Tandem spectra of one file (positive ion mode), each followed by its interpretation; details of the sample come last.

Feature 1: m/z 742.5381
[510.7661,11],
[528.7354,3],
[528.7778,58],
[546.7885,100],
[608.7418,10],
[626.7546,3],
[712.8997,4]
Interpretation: Tentative composition C41H77NO8P+. This spectrum alone may not be enough to confirm it. Much of the strong signal is not assigned to this ion. Elutes at 1149 s.

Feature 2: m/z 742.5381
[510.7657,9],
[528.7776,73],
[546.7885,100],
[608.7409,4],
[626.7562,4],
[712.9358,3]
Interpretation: Tentative composition C41H77NO8P+. This scan alone may not settle the call. Much of the strong signal is not assigned to this ion. Elutes at 1170 s.

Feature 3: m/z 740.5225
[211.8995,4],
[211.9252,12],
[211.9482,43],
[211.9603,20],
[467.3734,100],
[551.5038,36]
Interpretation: Tentative composition C41H75NO8P+. Likely class: Glycerophospholipids. Elutes at 1134 s.
Assigned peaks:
- m/z 551.5038 C35H67O4+ (C6H8NO4P lost)
- m/z 467.3734 C28H51O5+

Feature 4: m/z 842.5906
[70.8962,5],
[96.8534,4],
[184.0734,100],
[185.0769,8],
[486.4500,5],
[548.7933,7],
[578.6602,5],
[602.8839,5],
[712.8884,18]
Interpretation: Tentative composition C46H85NO10P+. Elutes at 1174 s.
Assigned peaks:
- m/z 184.0734 C5H15NO4P+

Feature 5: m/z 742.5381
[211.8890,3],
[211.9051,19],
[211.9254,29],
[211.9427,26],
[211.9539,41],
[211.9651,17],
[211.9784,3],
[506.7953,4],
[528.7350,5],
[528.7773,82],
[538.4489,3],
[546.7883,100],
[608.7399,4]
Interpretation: Tentative composition C41H77NO8P+. This scan alone may not settle the call. Much of the strong signal is not assigned to this ion. Elutes at 1185 s.

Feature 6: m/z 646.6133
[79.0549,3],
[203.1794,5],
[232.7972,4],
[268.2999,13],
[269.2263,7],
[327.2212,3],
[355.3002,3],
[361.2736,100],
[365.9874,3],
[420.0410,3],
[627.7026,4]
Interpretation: Ranked ion formulas (unconfirmed): C42H80NO3+ (score 0.20, explains 34%). Elutes at 1151 s.

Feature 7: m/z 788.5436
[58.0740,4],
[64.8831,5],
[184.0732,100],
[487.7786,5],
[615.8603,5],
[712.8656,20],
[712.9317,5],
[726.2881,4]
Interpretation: C42H79NO10P+; most likely C42H78NO10P as [M+H]+. No structure assigned. Likely class: Glycerophospholipids. Elutes at 1207 s.
Assigned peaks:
- m/z 184.0732 C5H15NO4P+

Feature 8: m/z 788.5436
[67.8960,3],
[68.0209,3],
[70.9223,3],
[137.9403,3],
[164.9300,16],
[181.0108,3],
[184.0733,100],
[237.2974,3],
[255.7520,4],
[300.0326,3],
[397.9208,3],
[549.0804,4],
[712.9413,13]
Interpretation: C42H79NO10P+; most likely C42H78NO10P as [M+H]+. No structure assigned. Likely class: Glycerophospholipids. Elutes at 1183 s.
Assigned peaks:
- m/z 184.0733 C5H15NO4P+

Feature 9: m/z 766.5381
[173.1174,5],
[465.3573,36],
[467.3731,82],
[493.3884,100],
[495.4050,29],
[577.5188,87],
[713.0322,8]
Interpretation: Tentatively the lipid PE 38:4;O (C43H78NO9P, [M+H-H2O]+). This scan alone may not settle the call. Elutes at 1134 s.
Assigned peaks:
- m/z 577.5188 C37H69O4+ (C6H8NO4P lost)
- m/z 495.4050 C30H55O5+
- m/z 493.3884 C30H53O5+
- m/z 467.3731 C28H51O5+
- m/z 465.3573 C28H49O5+
- m/z 173.1174 C9H17O3+

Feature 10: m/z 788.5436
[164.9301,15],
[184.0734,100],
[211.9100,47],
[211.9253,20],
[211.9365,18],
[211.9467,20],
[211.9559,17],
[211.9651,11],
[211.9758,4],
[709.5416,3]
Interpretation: Tentative composition C42H79NO10P+. Much of the strong signal is not assigned to this ion. Elutes at 1177 s.

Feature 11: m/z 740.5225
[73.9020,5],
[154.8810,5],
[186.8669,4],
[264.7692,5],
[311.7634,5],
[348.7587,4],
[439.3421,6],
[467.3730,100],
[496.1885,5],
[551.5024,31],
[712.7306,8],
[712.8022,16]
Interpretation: Tentative composition C41H75NO8P+. This scan alone may not settle the call. Elutes at 1137 s.
Assigned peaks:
- m/z 551.5024 C35H67O4+ (C6H8NO4P lost)
- m/z 467.3730 C28H51O5+
- m/z 439.3421 C26H47O5+

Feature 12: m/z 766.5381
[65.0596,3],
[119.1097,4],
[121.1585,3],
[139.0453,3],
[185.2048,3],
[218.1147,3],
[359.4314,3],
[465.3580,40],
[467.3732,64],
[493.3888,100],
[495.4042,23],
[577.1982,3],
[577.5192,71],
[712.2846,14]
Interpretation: Tentatively the lipid PA 40:6 (C43H73O8P, [M+NH4]+). This scan alone may not settle the call. Elutes at 1146 s.
Assigned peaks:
- m/z 577.5192 C37H69O4+ (C6H8NO4P lost)
- m/z 495.4042 C30H55O5+
- m/z 493.3888 C30H53O5+
- m/z 467.3732 C28H51O5+
- m/z 465.3580 C28H49O5+

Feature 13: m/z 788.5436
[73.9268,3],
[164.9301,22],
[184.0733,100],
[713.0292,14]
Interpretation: C42H79NO10P+; most likely C42H78NO10P as [M+H]+. No structure assigned. Likely class: Glycerophospholipids. Elutes at 1180 s.
Assigned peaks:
- m/z 184.0733 C5H15NO4P+

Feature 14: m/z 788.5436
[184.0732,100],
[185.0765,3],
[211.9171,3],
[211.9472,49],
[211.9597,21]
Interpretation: C42H79NO10P+; most likely C42H78NO10P as [M+H]+. No structure assigned. Likely class: Glycerophospholipids. Elutes at 1153 s.
Assigned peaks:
- m/z 184.0732 C5H15NO4P+

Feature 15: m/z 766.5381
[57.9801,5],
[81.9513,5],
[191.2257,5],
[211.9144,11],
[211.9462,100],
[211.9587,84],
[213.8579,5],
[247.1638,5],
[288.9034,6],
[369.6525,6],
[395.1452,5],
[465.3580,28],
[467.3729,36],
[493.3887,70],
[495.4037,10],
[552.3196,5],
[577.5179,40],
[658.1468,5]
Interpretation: Tentative composition C43H77NO8P+. Elutes at 1149 s.
Assigned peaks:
- m/z 577.5179 C37H69O4+ (C6H8NO4P lost)
- m/z 495.4037 C30H55O5+
- m/z 493.3887 C30H53O5+
- m/z 467.3729 C28H51O5+
- m/z 465.3580 C28H49O5+

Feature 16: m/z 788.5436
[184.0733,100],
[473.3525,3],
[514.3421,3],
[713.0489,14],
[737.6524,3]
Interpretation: C42H79NO10P+; most likely C42H78NO10P as [M+H]+. No structure assigned. Likely class: Glycerophospholipids. Elutes at 1168 s.
Assigned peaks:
- m/z 184.0733 C5H15NO4P+

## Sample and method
Organism: Saccharomyces cerevisiae
MS platform: Q Exactive
This injection: method: LC-MS PRM, Q Exactive HF, C18 reverse phase; material: yeast lipid extract spiked with target lipid standards
Project: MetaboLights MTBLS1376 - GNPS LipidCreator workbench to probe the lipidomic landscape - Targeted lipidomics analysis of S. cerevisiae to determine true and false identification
Keywords: GNPS Metabolomics MetaboLights
